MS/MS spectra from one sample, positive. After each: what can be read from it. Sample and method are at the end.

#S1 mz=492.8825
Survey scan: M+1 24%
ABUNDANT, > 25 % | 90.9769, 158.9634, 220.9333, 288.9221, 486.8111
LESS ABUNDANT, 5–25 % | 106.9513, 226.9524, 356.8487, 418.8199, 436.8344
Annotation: Likely inorganic or metal-containing ion. Retention 1.1 min. Collision energy 30.

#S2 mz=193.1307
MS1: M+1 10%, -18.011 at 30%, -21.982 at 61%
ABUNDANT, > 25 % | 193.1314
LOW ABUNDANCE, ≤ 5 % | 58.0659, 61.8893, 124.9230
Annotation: The ion is C9H18N2NaO+. Another ion of the same compound would help confirm this. Retention 1.1 min. Collision energy 30.

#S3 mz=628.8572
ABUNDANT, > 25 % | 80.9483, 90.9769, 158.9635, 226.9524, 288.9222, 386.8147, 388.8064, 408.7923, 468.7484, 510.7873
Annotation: Likely inorganic or metal-containing ion. Retention 1.1 min. Collision energy 30.

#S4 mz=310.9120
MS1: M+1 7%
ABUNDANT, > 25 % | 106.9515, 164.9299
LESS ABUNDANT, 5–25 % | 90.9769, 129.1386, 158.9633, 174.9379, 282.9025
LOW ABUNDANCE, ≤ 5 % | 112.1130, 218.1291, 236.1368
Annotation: Likely inorganic or metal-containing ion. Retention 1.1 min. Collision energy 30.

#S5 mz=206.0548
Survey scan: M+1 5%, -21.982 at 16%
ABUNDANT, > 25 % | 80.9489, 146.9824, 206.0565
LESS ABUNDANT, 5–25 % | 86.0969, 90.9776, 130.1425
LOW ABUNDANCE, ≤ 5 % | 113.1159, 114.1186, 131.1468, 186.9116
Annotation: Likely Phosphocholine, C[N+](C)(C)CCOP(=O)([O-])O (C5H14NO4P, [M+Na]+). Retention 1.1 min. Collision energy 30.
Possible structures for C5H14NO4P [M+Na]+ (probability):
- Phosphocholine, C[N+](C)(C)CCOP(=O)([O-])O: 73%
- something else: 27%
Peak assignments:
- 86.0969 C5H12N+
- 146.9824 C2H5NaO4P+ loss of C3H9N
- 206.0565 precursor

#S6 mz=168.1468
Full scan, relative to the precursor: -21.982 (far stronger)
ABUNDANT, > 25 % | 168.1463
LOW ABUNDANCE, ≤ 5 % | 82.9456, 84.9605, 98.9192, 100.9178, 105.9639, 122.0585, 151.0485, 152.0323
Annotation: The ion is C7H19N3Na+. Another ion of the same compound would help confirm this. Retention 1.1 min. Collision energy 30.

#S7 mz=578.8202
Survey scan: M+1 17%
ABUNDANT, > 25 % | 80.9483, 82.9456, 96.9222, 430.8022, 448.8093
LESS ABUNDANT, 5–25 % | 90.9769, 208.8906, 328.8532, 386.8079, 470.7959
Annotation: Likely inorganic or metal-containing ion. Retention 1.1 min. Collision energy 30.

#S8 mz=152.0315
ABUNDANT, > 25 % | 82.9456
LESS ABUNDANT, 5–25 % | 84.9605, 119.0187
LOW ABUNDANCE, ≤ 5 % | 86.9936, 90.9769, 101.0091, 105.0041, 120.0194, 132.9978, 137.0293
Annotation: The ion is C5H7NNaO3+. Another ion of the same compound would help confirm this. Some main peaks are unassigned, so the spectrum may be mixed. Retention 1.1 min. Collision energy 30.

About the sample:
Source: Homo sapiens
Mass spectrometer: Agilent 6545 QTOF
Preparation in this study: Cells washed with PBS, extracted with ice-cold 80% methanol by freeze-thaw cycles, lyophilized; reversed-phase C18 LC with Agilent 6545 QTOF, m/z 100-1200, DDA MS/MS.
Genotype: KDM2B knockdown (shKDM2B)
Strain: MDA-MB-231
Material: breast cancer cells
Extract: 80% methanol
Sample: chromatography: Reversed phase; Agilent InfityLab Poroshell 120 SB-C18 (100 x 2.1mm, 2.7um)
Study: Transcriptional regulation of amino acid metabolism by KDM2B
